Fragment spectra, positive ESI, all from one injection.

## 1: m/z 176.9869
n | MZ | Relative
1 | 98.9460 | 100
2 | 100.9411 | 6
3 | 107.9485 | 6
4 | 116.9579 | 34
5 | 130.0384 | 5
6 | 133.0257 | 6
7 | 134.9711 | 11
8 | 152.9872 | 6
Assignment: Likely inorganic or metal-containing ion. tR 0.2 min.

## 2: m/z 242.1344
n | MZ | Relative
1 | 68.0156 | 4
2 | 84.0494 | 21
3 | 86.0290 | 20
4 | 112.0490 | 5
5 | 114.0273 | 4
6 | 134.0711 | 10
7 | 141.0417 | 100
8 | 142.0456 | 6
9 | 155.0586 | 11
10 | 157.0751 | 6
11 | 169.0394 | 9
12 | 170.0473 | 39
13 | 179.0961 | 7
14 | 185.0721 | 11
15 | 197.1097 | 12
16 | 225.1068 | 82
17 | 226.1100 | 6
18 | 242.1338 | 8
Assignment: Losses from the precursor: NH3 to 225.1068. Formula: undetermined. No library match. tR 0.2 min.

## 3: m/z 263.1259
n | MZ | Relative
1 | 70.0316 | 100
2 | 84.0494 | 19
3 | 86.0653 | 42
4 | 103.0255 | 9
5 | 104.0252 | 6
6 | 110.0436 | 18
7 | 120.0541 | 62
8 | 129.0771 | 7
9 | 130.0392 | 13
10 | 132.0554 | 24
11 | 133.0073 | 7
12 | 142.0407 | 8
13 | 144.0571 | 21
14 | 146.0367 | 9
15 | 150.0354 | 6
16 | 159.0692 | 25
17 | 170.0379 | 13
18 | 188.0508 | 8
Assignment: Small ions: 132.0554 C7H6N3+, 130.0392 C7H4N3+. Formula: undetermined. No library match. tR 0.7 min.

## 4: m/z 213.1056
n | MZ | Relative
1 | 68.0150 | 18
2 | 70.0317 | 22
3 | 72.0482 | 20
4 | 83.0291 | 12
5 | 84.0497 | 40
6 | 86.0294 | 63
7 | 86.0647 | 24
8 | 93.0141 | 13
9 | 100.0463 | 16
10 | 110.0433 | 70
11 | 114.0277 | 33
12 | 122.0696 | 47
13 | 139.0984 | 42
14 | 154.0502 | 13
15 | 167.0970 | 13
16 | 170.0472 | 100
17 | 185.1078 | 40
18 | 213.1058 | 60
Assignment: Formula: undetermined. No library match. tR 0.8 min.

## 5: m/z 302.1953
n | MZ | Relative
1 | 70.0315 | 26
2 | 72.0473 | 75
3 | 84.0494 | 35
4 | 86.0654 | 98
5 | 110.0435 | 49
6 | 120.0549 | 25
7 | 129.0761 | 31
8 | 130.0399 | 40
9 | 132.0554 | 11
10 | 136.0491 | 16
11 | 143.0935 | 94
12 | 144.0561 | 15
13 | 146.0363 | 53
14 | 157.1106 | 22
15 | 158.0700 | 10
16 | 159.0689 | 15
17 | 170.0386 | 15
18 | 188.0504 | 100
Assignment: Formula: undetermined. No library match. tR 1.5 min.

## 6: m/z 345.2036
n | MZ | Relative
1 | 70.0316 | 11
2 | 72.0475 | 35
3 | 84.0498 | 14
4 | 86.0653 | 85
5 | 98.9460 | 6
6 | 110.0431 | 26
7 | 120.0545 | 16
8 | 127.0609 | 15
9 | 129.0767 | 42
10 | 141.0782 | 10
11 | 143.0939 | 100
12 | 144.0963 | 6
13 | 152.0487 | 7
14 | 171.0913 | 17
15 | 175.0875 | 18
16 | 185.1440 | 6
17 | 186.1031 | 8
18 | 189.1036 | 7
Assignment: Small ions: 171.0913 C11H11N2+. Formula: undetermined. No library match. tR 1.6 min.

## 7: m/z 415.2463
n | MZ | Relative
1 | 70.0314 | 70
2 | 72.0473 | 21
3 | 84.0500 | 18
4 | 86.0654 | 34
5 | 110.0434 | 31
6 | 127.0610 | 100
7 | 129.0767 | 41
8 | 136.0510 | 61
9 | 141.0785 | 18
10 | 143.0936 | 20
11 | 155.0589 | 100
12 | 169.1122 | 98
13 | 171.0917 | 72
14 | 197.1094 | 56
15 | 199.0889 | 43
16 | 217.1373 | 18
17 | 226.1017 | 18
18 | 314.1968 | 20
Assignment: Small ions: 171.0917 C11H11N2+. Formula: undetermined. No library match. tR 1.6 min.

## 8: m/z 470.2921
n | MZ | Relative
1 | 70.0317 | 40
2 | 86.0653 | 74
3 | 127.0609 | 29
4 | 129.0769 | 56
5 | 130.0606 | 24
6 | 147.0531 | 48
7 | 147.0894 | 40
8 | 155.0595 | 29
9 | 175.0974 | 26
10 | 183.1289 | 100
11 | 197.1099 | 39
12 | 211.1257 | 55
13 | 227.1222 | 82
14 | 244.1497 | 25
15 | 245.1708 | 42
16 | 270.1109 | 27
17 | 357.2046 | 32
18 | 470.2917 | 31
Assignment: Formula: undetermined. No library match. tR 2.1 min.

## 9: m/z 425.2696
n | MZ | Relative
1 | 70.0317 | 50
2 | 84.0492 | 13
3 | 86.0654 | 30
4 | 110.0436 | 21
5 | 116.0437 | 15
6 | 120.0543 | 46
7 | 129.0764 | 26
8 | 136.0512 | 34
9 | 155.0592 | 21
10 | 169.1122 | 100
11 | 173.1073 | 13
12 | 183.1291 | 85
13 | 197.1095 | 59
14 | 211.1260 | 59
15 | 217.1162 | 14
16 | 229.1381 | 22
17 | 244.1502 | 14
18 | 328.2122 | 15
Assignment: Small ions: 173.1073 C11H13N2+. Formula: undetermined. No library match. tR 2.7 min.

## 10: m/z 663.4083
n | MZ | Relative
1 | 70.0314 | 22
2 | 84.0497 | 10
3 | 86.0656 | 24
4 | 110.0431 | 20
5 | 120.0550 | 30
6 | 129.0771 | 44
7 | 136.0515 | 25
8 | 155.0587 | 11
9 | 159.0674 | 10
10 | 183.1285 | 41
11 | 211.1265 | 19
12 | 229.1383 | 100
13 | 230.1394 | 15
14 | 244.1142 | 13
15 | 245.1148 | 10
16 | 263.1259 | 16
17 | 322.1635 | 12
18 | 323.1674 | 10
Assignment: Formula: undetermined. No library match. tR 3.7 min.

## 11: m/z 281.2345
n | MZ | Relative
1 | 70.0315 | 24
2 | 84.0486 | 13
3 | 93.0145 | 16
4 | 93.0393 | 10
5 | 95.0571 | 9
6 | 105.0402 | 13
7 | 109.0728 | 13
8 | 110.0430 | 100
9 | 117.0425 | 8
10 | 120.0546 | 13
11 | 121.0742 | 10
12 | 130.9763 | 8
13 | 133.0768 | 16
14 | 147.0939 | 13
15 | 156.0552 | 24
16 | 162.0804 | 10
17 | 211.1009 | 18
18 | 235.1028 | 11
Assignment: Formula: undetermined. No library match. tR 4.3 min.

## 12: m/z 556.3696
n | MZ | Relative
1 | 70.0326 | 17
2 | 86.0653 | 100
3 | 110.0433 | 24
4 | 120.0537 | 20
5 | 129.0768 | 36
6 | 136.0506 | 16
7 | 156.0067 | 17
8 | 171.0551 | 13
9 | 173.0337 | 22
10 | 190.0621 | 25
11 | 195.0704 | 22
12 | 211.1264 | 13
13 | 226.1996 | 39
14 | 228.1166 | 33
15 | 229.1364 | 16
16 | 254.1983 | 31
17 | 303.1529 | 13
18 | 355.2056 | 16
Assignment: Formula: undetermined. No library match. tR 4.3 min.

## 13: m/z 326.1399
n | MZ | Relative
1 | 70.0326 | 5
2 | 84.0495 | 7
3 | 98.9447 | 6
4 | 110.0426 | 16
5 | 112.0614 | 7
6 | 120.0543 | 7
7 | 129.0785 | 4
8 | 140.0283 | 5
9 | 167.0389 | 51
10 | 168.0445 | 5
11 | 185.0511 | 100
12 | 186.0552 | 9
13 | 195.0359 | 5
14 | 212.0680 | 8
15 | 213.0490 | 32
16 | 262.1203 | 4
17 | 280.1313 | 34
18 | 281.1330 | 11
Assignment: Best ion formula, uncertain: C19H20NO4+. Much of the strong signal is not assigned to this ion. tR 4.6 min.

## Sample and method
Organism: Paenibacillus
Mass spectrometer: impact HD
Preparation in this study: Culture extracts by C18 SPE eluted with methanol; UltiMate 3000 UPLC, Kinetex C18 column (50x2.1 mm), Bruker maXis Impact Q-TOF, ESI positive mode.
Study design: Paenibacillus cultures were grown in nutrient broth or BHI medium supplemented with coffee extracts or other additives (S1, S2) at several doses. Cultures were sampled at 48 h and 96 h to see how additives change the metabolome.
Medium: Nutrient Broth
Time: 48 h
Material: bacterial culture extract
Study: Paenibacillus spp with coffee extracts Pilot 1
